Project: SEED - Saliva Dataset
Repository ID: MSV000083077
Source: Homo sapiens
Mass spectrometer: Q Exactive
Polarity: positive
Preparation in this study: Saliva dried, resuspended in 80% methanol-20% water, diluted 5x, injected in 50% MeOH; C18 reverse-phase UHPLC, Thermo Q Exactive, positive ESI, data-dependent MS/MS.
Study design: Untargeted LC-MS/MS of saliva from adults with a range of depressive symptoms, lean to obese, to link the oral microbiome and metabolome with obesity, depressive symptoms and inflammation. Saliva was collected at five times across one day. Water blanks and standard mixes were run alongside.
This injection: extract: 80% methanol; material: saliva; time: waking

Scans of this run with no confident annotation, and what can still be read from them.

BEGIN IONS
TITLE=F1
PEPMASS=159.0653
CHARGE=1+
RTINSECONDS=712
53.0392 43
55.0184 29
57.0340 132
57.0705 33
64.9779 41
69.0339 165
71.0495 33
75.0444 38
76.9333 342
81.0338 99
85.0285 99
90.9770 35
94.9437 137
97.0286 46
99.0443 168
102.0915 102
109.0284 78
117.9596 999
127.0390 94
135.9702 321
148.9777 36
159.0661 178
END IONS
Ion C7H11O4+, likely [M+H]+ of C7H10O4; structure open.

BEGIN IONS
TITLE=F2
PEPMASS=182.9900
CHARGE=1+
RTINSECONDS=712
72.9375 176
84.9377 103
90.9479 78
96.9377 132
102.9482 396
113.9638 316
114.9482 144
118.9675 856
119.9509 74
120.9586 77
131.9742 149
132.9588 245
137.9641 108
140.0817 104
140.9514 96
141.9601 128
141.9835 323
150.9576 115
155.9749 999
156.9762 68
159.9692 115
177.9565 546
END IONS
Likely inorganic or metal-containing ion.

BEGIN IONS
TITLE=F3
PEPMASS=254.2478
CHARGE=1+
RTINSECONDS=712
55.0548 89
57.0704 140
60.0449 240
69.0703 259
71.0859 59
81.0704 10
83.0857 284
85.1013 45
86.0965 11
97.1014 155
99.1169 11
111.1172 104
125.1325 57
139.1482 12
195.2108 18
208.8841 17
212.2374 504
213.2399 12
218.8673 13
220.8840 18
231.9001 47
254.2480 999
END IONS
Ion C16H32NO+, likely [M+H]+ of C16H31NO; structure open.
Peaks: 254.2480 = C16H32NO+ (precursor); 212.2374 = C14H30N+; 125.1325 = C9H17+; 111.1172 = C8H15+; 97.1014 = C7H13+; 85.1013 = C6H13+; 83.0857 = C6H11+; 71.0859 = C5H11+; 69.0703 = C5H9+; 60.0449 = C2H6NO+; 57.0704 = C4H9+; 55.0548 = C4H7+

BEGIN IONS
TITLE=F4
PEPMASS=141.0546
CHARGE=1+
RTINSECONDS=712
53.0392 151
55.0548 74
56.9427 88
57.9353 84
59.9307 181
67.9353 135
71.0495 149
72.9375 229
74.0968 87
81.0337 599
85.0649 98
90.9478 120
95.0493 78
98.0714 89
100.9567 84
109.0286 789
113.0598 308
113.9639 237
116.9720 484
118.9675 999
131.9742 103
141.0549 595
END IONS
Ion C7H9O3+, likely [M+H]+ of C7H8O3; structure open.

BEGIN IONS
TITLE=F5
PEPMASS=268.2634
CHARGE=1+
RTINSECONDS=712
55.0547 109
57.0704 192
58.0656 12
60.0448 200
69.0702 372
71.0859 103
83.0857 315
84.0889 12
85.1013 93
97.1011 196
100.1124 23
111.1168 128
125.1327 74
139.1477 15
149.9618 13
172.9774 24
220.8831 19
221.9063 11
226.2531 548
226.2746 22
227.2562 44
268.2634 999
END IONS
Ion formula probably C17H34NO+.
Peaks: 268.2634 = C17H34NO+ (precursor); 226.2531 = C15H32N+; 125.1327 = C9H17+; 111.1168 = C8H15+; 100.1124 = C6H14N+; 97.1011 = C7H13+; 85.1013 = C6H13+; 83.0857 = C6H11+; 71.0859 = C5H11+; 69.0702 = C5H9+; 60.0448 = C2H6NO+; 57.0704 = C4H9+; 55.0547 = C4H7+

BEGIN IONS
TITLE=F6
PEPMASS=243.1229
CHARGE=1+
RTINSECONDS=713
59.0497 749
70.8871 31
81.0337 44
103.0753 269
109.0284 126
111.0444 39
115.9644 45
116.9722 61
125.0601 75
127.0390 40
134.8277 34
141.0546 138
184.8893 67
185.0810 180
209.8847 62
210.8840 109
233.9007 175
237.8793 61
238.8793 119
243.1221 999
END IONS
Formula candidates: C12H19O5+ (56% of fragment height). The first would be C12H18O5 as [M+H]+. If C12H19O5+: main product ions: 185.0810 C9H13O4+, 141.0546 C7H9O3+, 127.0390 C6H7O3+, 125.0601 C7H9O2+, 111.0444 C6H7O2+, 109.0284 C6H5O2+, 103.0753 C5H11O2+, 81.0337 C5H5O+, 59.0497 C3H7O+.

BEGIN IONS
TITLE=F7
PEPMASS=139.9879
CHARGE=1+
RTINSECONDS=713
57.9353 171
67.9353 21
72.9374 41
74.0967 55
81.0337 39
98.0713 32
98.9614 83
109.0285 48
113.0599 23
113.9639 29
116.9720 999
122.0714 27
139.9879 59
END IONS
Likely nickel adduct ion: NiC4H6N2+.

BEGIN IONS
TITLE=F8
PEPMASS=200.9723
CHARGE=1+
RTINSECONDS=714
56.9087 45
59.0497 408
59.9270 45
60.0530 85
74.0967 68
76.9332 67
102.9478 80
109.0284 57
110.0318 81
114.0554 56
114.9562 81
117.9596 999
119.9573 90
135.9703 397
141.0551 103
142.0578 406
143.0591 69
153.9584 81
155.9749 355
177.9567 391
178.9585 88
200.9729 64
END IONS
Likely inorganic or metal-containing ion.
